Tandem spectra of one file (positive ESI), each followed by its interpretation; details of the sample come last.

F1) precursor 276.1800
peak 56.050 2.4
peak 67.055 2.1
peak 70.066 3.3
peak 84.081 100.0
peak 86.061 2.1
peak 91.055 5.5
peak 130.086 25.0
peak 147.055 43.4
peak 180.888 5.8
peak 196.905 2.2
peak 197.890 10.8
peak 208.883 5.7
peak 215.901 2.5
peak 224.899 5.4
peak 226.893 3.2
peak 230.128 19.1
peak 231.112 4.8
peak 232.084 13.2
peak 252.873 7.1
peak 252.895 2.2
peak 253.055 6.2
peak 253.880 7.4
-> Likely inorganic or metal-containing ion. This scan alone may not settle the call. Confidence 0.78. tR 2.5 min.

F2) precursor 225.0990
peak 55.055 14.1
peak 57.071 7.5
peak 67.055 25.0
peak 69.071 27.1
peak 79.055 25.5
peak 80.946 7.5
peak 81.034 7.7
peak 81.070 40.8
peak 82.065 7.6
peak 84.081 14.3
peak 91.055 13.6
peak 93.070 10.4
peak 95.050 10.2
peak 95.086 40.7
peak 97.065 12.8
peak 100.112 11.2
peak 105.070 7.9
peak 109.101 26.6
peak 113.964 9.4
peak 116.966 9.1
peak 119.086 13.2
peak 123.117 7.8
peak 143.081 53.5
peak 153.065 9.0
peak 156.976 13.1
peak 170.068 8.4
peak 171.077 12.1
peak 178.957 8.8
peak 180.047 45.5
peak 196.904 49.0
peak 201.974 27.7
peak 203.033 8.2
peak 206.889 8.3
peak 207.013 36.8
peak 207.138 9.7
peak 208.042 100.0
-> Neutral losses: C2H8NO4P to 84.081. Small ions: 119.086 C9H11+, 109.101 C8H13+, 105.070 C8H9+, 100.112 C6H14N+, 95.086 C7H11+, 93.070 C7H9+, 91.055 C7H7+, 84.081 C5H10N+, 82.065 C5H8N+, 81.070 C6H9+, 79.055 C6H7+, 69.071 C5H9+, 67.055 C5H7+, 57.071 C4H9+, 55.055 C4H7+. No formula scored well. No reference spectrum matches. tR 2.5 min.

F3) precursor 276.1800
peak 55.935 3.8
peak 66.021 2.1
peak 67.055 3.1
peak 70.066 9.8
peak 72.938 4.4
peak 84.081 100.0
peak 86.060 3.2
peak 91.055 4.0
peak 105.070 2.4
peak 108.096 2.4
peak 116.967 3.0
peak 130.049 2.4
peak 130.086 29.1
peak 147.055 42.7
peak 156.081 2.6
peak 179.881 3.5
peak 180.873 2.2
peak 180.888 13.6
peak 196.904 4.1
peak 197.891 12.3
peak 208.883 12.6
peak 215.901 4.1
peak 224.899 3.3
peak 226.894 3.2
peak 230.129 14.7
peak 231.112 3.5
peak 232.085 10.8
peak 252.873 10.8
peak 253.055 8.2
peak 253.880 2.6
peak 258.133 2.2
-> Likely inorganic or metal-containing ion. This scan alone may not settle the call. Confidence 0.78. tR 2.5 min.

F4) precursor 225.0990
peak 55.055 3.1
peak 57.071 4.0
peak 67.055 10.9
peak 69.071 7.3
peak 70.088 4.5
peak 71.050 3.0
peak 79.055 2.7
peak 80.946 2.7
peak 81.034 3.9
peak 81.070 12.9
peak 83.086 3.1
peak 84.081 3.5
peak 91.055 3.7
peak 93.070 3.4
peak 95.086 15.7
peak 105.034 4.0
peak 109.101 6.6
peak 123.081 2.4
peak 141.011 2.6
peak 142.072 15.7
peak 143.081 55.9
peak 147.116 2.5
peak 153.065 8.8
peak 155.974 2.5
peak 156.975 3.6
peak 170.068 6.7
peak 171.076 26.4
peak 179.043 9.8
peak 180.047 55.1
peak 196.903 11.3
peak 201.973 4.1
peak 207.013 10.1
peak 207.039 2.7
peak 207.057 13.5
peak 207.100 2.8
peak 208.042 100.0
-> Small ions: 109.101 C8H13+, 95.086 C7H11+, 81.070 C6H9+, 69.071 C5H9+, 67.055 C5H7+. No formula scored well. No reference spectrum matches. tR 2.5 min.

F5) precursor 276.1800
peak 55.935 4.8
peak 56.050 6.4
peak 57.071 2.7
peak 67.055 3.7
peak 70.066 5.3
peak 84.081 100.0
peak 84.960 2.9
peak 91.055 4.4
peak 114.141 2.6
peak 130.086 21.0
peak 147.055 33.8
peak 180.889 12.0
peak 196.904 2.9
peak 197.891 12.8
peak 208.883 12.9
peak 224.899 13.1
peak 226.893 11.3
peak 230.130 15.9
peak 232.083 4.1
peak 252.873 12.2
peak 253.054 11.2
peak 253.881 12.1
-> Likely inorganic or metal-containing ion. This scan alone may not settle the call. Confidence 0.78. tR 2.5 min.

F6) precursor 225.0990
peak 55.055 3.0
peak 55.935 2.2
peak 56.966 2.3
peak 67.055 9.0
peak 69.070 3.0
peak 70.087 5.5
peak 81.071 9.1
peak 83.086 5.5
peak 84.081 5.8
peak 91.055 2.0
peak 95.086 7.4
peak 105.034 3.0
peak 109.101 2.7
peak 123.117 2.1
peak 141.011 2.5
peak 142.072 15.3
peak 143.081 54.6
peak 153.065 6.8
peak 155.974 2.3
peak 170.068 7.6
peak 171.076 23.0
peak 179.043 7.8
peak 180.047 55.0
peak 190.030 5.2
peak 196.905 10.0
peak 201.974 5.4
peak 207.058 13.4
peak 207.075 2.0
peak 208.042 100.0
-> Small ions: 95.086 C7H11+, 84.081 C5H10N+, 83.086 C6H11+, 81.071 C6H9+, 67.055 C5H7+. No formula scored well. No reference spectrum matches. tR 2.5 min.

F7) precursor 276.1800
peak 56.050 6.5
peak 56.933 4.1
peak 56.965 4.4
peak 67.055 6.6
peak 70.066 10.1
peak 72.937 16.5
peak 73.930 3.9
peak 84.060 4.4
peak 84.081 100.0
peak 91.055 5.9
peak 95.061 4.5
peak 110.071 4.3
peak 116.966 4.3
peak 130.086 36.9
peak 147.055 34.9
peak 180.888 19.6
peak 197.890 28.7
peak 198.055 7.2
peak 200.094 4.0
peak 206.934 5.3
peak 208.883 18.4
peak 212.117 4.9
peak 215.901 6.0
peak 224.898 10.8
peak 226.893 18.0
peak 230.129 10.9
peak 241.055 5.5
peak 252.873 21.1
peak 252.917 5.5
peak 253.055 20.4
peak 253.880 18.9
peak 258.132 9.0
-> Likely inorganic or metal-containing ion. This scan alone may not settle the call. Confidence 0.78. tR 2.5 min.

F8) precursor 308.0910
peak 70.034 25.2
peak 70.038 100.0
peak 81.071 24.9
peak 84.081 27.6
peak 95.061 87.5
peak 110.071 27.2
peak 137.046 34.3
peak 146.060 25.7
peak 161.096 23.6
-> Small ions: 95.061 C5H7N2+, 84.081 C5H10N+, 81.071 C6H9+. Often a marker: 84.081 (lysine or pipecolate immonium); isomers are possible. No formula scored well. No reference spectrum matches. tR 2.5 min.

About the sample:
Species: Papio
MS platform: Q Exactive
Preparation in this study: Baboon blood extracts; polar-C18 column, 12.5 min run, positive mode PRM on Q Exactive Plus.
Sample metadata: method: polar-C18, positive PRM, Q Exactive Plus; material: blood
Project: Massive UTEP BB Pos PRM 04192019
MassIVE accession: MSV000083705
